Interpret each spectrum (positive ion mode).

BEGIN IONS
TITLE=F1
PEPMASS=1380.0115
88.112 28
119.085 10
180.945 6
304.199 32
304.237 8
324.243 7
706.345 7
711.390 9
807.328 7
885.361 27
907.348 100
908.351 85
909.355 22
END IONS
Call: By mass alone: 119.085 C9H11+, 88.112 C5H14N+. The spectrum may be mixed. tR 3.4 min. Collision energy 30.

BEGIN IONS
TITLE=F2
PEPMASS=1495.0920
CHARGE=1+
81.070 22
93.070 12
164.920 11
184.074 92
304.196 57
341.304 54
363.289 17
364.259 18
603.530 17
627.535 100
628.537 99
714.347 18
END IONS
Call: By mass alone: 93.070 C7H9+, 81.070 C6H9+. tR 5.6 min. Collision energy 30.

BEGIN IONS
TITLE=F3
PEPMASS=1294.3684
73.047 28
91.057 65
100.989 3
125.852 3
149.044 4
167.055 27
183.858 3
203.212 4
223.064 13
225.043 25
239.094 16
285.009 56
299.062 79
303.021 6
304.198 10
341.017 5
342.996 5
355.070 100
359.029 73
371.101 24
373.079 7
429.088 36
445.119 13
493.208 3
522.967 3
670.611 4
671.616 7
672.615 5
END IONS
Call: Reads as siloxane background ion. tR 7.5 min. Collision energy 30.

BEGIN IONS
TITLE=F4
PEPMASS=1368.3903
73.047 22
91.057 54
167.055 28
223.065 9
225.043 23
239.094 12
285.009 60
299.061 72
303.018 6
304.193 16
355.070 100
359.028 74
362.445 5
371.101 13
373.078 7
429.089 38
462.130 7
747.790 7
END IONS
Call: Reads as siloxane background ion. tR 7.9 min. Collision energy 30.

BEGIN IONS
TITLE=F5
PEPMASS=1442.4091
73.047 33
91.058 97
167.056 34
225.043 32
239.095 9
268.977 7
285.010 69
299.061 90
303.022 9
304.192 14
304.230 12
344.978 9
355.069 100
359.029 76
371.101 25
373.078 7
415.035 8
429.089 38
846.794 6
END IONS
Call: Reads as siloxane background ion. tR 8.3 min. Collision energy 30.

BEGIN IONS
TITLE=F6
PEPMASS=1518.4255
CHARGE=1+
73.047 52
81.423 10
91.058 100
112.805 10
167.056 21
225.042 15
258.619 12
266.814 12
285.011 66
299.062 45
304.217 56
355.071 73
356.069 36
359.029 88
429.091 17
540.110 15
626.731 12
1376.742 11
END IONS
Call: Reads as siloxane background ion. tR 8.7 min. Collision energy 30.

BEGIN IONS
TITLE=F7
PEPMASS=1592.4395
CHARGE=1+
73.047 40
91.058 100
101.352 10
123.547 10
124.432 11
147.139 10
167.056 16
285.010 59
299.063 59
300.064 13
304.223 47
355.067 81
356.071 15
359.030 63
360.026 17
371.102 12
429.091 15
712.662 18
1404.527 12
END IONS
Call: Reads as siloxane background ion. tR 9.0 min. Collision energy 30.

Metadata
Species: Homo sapiens
MS platform: Thermo Q Exactive HF hybrid Orbitrap
Study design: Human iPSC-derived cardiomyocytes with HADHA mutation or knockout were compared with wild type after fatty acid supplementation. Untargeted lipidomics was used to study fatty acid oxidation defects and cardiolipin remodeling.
Mass range: highmz
Time: 6 days
Treatment: fatty acid supplementation
Material: iPSC-derived cardiomyocytes
Method: reversed phase C18, positive mode
Genotype: HADHA mutant
Study: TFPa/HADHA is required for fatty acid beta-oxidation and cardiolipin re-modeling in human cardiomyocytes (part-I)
